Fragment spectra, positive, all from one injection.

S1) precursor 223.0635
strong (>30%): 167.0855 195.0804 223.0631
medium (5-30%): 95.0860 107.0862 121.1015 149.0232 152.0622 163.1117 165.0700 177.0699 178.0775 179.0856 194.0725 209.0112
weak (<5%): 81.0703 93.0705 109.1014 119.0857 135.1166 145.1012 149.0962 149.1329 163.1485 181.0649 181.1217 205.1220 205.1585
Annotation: Fragments with one fitting formula: 107.0862 C8H11+, 95.0860 C7H11+. No confident formula. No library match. RT = 612 s

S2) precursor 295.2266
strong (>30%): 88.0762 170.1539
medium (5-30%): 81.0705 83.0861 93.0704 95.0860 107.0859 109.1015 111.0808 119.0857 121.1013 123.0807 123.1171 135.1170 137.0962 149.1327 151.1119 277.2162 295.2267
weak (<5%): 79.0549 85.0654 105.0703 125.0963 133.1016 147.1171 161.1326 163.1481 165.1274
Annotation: Precursor loses H2O to 277.2162. The ion is C18H31O3+. Much of the strong signal is not assigned to this ion. RT = 596 s

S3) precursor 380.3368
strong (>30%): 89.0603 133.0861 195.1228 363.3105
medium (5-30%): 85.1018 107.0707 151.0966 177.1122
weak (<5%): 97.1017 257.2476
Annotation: Precursor loses NH3 to 363.3105. Likely 3,6,9,12-Tetraoxatetracosan-1-ol, CCCCCCCCCCCCOCCOCCOCCOCCO or a close isomer (C20H42O5, [M+NH4]+). Class: Organooxygen compounds. RT = 653 s.
Chance of each structure for C20H42O5 [M+NH4]+: 0.83 3,6,9,12-Tetraoxatetracosan-1-ol, CCCCCCCCCCCCOCCOCCOCCOCCO | 0.06 2-[2-[2-[2-(3-methylundecoxy)ethoxy]ethoxy]ethoxy]ethanol, CCCCCCCCC(C)CCOCCOCCOCCOCCO | 0.11 other

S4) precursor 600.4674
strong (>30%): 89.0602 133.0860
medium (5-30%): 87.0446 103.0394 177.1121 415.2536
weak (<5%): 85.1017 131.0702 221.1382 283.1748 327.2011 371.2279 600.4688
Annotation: Likely Polidocanol, CCCCCCCCCCCCOCCOCCOCCOCCOCCOCCOCCOCCOCCO or a close isomer (C30H62O10, [M+NH4]+). Class: Organooxygen compounds. RT = 634 s.
Chance of each structure for C30H62O10 [M+NH4]+: 0.86 Polidocanol, CCCCCCCCCCCCOCCOCCOCCOCCOCCOCCOCCOCCOCCO | 0.14 other

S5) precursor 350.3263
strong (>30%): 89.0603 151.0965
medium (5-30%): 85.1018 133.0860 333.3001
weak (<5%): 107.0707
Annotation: Precursor loses NH3 to 333.3001. [M+NH4]+ of C19H40O4; a weak lead is 2-[2-(2-tridecoxyethoxy)ethoxy]ethanol, CCCCCCCCCCCCCOCCOCCOCCO or something close to it. RT = 656 s.
Chance of each structure for C19H40O4 [M+NH4]+: 0.57 2-[2-(2-tridecoxyethoxy)ethoxy]ethanol, CCCCCCCCCCCCCOCCOCCOCCO | 0.43 other

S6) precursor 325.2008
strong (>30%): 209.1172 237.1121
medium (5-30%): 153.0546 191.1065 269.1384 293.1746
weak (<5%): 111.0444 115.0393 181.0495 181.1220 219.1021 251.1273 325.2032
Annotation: Precursor loses C4H8 to 269.1384. Ion formula probably C18H29O5+. RT = 606 s

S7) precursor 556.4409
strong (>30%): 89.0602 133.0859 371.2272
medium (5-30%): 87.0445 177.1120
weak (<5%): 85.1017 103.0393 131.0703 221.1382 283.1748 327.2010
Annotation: Likely Octaethylene glycol monododecyl ether, CCCCCCCCCCCCOCCOCCOCCOCCOCCOCCOCCOCCO or a close isomer (C28H58O9, [M+NH4]+). Class: Organooxygen compounds. RT = 634 s.
Chance of each structure for C28H58O9 [M+NH4]+: 0.74 Octaethylene glycol monododecyl ether, CCCCCCCCCCCCOCCOCCOCCOCCOCCOCCOCCOCCO | 0.26 other

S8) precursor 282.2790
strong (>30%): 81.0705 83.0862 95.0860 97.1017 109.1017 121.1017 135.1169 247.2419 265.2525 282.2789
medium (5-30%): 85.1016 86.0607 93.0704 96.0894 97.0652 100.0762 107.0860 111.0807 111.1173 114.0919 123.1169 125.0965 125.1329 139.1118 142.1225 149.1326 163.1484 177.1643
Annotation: Precursor loses NH3 to 265.2525, H2O + NH3 to 247.2419. A weak lead: FA 18:1 amide, C18H35NO, [M+H]+. RT = 623 s

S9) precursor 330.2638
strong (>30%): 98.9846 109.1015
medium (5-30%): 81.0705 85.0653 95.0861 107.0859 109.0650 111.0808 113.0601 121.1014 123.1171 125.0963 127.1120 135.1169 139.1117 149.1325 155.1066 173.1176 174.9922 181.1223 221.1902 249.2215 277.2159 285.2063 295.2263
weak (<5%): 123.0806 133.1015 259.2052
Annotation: Precursor loses H2O + NH3 to 295.2263. Ion C18H36NO4+, likely [M+NH4]+ of C18H32O4; structure open. RT = 558 s

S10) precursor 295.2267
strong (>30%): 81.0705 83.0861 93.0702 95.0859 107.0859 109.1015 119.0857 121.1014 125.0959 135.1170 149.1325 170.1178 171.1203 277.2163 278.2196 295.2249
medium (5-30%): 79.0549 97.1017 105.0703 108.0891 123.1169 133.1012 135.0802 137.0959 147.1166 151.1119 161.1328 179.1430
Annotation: Precursor loses H2O to 277.2163. Fragments with one fitting formula: 149.1325 C11H17+, 121.1014 C9H13+, 109.1015 C8H13+, 107.0859 C8H11+, 95.0859 C7H11+, 93.0702 C7H9+, 83.0861 C6H11+, 81.0705 C6H9+. No confident formula. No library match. RT = 607 s

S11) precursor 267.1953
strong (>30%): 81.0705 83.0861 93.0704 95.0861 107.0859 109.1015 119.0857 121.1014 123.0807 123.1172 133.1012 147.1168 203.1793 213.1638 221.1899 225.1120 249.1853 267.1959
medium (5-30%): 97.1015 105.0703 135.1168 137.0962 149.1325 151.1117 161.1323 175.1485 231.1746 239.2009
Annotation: Precursor loses H2O to 249.1853, CH2O2 to 221.1899, 3 H2O to 213.1638, CH2O2 + H2O to 203.1793. The ion is C16H27O3+. RT = 566 s

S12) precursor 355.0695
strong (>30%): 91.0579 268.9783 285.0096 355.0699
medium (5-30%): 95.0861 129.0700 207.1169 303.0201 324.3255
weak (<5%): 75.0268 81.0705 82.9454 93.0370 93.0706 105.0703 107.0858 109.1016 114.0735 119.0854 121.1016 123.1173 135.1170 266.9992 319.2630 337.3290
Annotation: Fragments with one fitting formula: 129.0700 C10H9+, 95.0861 C7H11+. No confident formula. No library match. RT = 641 s

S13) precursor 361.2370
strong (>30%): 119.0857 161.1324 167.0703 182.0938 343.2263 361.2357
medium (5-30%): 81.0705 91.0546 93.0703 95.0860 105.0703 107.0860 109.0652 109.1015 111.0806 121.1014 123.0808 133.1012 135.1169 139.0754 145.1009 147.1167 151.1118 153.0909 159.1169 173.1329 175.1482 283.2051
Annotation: Precursor loses H2O to 343.2263. Fragments with one fitting formula: 161.1324 C12H17+, 135.1169 C10H15+, 133.1012 C10H13+, 121.1014 C9H13+, 119.0857 C9H11+, 109.1015 C8H13+, 107.0860 C8H11+, 95.0860 C7H11+. No confident formula. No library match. RT = 591 s

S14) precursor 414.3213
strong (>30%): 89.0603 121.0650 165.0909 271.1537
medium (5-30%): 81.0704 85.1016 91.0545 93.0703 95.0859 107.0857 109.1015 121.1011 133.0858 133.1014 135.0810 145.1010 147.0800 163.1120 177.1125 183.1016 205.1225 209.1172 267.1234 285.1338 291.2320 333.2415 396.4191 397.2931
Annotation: Ion C23H44NO5+, likely [M+NH4]+ of C23H40O5; structure open. RT = 646 s.
Chance of each structure for C23H40O5 [M+NH4]+: 0.30 CCCCCCC(C)(C)c1ccc(OCCOCCOCCOCCO)cc1 | 0.70 other

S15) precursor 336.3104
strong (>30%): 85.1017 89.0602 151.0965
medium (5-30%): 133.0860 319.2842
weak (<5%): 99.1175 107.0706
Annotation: Precursor loses NH3 to 319.2842. Likely Triethylene Glycol Monododecyl Ether, CCCCCCCCCCCCOCCOCCOCCO or a close isomer (C18H38O4, [M+NH4]+). Class: Organooxygen compounds. RT = 641 s.
Chance of each structure for C18H38O4 [M+NH4]+: 0.72 Triethylene Glycol Monododecyl Ether, CCCCCCCCCCCCOCCOCCOCCO | 0.06 2-[2-[2-(10-methylundecoxy)ethoxy]ethoxy]ethanol, CC(C)CCCCCCCCCOCCOCCOCCO | 0.05 2-[2-[2-(3-methylundecoxy)ethoxy]ethoxy]ethanol, CCCCCCCCC(C)CCOCCOCCOCCO | 0.04 2-[2-[2-(9-methylundecoxy)ethoxy]ethoxy]ethanol, CCC(C)CCCCCCCCOCCOCCOCCO | 0.03 2-[2-[2-(5-methylundecoxy)ethoxy]ethoxy]ethanol, CCCCCCC(C)CCCCOCCOCCOCCO | 0.10 other

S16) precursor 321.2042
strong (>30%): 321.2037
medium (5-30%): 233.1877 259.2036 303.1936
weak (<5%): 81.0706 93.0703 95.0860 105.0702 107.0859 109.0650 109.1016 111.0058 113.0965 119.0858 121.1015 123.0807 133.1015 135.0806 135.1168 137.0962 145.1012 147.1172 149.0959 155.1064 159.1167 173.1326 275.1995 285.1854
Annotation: Precursor loses H2O to 303.1936, CH2O2 to 275.1995. Ion formula probably C17H30NaO4+. RT = 556 s

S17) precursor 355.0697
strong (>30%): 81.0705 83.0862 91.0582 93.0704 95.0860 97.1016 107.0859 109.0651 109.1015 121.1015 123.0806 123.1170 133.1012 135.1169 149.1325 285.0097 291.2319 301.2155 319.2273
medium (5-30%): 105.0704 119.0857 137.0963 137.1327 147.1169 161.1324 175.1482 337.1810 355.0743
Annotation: Fragments with one fitting formula: 133.1012 C10H13+, 123.1170 C9H15+, 123.0806 C8H11O+, 121.1015 C9H13+, 109.1015 C8H13+, 107.0859 C8H11+, 95.0860 C7H11+, 81.0705 C6H9+. No confident formula. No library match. RT = 582 s

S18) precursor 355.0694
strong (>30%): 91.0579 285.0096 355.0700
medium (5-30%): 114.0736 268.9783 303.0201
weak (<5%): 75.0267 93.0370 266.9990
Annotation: Likely siloxane background ion. RT = 652 s

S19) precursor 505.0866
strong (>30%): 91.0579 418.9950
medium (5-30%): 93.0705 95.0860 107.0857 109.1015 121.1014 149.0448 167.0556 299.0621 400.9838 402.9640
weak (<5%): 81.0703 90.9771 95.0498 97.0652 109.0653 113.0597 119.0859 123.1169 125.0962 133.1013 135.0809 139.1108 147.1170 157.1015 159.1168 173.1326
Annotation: Fragments with one fitting formula: 149.0448 C5H9O5+, 121.1014 C9H13+, 109.1015 C8H13+, 107.0857 C8H11+, 95.0860 C7H11+, 93.0705 C7H9+. No confident formula. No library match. RT = 608 s

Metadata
Source given for the study: environmental samples
MS platform: Q Exactive
Method: C18 reverse phase, Q Exactive
Depth (m): 15
Setting: nearshore
Extract: solid phase extraction (PPL), methanol elution
Material: seawater dissolved organic matter
Dataset: DOM samples from Aruba 2019
